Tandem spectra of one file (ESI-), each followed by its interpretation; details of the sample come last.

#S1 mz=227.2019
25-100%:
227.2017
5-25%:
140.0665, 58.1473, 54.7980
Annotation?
Tentative composition C14H27O2-. This scan alone may not settle the call. It comes off at 1.9 min. Energy setting: 77.

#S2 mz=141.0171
25-100%:
59.0140 [C2H3O2-]
What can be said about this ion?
Tentative composition C4H6NaO4-. Another ion of the same compound would help confirm this. It comes off at 1.9 min. Energy setting: 77.

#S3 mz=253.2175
25-100%:
253.2177 [precursor]
5-25%:
209.1551 [C13H21O2-]
0-5%:
58.0460
Identity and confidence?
Likely formula C16H30O2 ([M-H]-, ion C16H29O2-). This scan alone may not settle the call. It comes off at 1.9 min. Energy setting: 77.

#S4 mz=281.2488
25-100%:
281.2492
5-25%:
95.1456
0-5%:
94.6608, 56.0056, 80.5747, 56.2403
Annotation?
Tentative composition C18H33O2-. This scan alone may not settle the call. It comes off at 1.9 min. Energy setting: 77.

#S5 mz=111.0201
25-100%:
41.9986 [CNO-], 111.0202 [precursor]
0-5%:
80.5625
Best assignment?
Composition C4H3N2O2-; not identified further. This scan alone may not settle the call. It comes off at 1.9 min. Energy setting: 77.

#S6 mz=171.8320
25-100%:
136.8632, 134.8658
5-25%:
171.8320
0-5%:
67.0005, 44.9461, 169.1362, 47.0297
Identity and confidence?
Reads as inorganic or metal-containing ion. This scan alone may not settle the call. It comes off at 2.0 min. Energy setting: 77.

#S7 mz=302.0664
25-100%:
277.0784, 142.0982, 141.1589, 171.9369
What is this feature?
Tentative composition C10H13ClN5O4-. Some main peaks are unassigned, so the spectrum may be mixed. It comes off at 2.0 min. Energy setting: 77.

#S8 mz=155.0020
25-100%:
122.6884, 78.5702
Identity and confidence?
Tentative composition C3H7O5S-. This scan alone may not settle the call. It comes off at 2.0 min. Energy setting: 77.

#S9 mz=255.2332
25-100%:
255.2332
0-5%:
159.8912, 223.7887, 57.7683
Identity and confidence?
Composition C16H31O2-; not identified further. This scan alone may not settle the call. It comes off at 2.0 min. Energy setting: 77.

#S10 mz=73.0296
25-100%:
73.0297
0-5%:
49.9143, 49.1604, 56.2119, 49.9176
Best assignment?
Composition C3H5O2-; not identified further. This scan alone may not settle the call. It comes off at 2.0 min. Energy setting: 77.

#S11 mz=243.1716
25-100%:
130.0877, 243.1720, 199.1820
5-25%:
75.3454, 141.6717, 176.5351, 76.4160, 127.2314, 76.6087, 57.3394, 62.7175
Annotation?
Likely formula C12H24N2O3 ([M-H]-, ion C12H23N2O3-). It comes off at 2.0 min. Energy setting: 77.

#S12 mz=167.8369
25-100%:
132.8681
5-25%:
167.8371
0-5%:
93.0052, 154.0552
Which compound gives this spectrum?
Reads as inorganic or metal-containing ion. It comes off at 2.0 min. Energy setting: 77.

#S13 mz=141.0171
25-100%:
59.0140 [C2H3O2-]
What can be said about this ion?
Tentative composition C4H6NaO4-. Another ion of the same compound would help confirm this. It comes off at 2.0 min. Energy setting: 77.

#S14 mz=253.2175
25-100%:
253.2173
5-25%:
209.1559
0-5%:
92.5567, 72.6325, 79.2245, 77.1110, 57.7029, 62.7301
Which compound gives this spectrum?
Composition C16H29O2-; not identified further. This scan alone may not settle the call. It comes off at 2.0 min. Energy setting: 77.

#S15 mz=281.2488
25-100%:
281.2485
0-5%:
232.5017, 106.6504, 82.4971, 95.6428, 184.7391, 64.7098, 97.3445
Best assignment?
Composition C18H33O2-; not identified further. This scan alone may not settle the call. It comes off at 2.0 min. Energy setting: 77.

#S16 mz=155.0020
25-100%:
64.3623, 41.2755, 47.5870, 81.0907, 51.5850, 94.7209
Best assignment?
Tentative composition C3H7O5S-. This scan alone may not settle the call. Some main peaks are unassigned, so the spectrum may be mixed. It comes off at 2.0 min. Energy setting: 77.

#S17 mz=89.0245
25-100%:
89.0246 [precursor], 43.0191 [C2H3O-]
5-25%:
66.8082
Annotation?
Composition C3H5O3-; not identified further. This scan alone may not settle the call. It comes off at 2.0 min. Energy setting: 77.

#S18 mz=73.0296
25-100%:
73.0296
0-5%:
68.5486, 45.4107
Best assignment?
Composition C3H5O2-; not identified further. This scan alone may not settle the call. It comes off at 2.0 min. Energy setting: 77.

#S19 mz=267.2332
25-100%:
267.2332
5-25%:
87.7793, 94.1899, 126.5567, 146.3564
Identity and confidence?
Tentative composition C17H31O2-. This scan alone may not settle the call. It comes off at 2.0 min. Energy setting: 77.

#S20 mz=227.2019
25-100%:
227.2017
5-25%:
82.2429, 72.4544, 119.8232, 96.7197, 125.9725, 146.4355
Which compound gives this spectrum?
Tentative composition C14H27O2-. This scan alone may not settle the call. It comes off at 2.1 min. Energy setting: 77.

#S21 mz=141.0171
25-100%:
59.0139 [C2H3O2-]
What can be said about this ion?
Tentative composition C4H6NaO4-. Another ion of the same compound would help confirm this. It comes off at 2.1 min. Energy setting: 77.

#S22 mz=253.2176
25-100%:
253.2175 [precursor]
5-25%:
209.1555 [C13H21O2-]
0-5%:
244.5640
What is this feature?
Likely formula C16H30O2 ([M-H]-, ion C16H29O2-). This scan alone may not settle the call. It comes off at 2.1 min. Energy setting: 77.

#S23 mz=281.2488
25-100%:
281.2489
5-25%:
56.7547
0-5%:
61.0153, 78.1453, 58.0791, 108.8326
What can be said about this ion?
Composition C18H33O2-; not identified further. This scan alone may not settle the call. It comes off at 2.1 min. Energy setting: 77.

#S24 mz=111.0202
25-100%:
41.9986 [CNO-], 111.0202 [precursor]
0-5%:
109.1999, 79.5980, 95.9781, 41.8713
Annotation?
Composition C4H3N2O2-; not identified further. This scan alone may not settle the call. It comes off at 2.1 min. Energy setting: 77.

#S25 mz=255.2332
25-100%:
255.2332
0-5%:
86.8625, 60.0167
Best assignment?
Tentative composition C16H31O2-. This scan alone may not settle the call. It comes off at 2.1 min. Energy setting: 77.

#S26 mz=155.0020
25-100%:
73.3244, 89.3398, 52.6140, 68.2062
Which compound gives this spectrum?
Tentative composition C3H7O5S-. This scan alone may not settle the call. Some main peaks are unassigned, so the spectrum may be mixed. It comes off at 2.1 min. Energy setting: 77.

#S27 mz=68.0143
25-100%:
68.0143 [precursor], 50.0036 [C3N-]
5-25%:
43.4196, 57.6003
Which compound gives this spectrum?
Likely formula C3H3NO ([M-H]-, ion C3H2NO-). This scan alone may not settle the call. It comes off at 2.1 min. Energy setting: 77.

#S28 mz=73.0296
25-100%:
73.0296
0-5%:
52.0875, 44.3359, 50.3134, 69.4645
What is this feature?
Composition C3H5O2-; not identified further. This scan alone may not settle the call. It comes off at 2.1 min. Energy setting: 77.

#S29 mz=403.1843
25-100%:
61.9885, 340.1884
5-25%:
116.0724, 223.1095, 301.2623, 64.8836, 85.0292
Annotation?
Formula candidates: C16H27N4O8- (69% of fragment height). It comes off at 2.1 min. Energy setting: 77.

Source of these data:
Organism: Escherichia coli
Instrument: Thermo Orbitrap Exploris 240
Sample: strain: clinical isolate; material: bacterial cell pellet; dose: 4x MIC; time: 0 h
Data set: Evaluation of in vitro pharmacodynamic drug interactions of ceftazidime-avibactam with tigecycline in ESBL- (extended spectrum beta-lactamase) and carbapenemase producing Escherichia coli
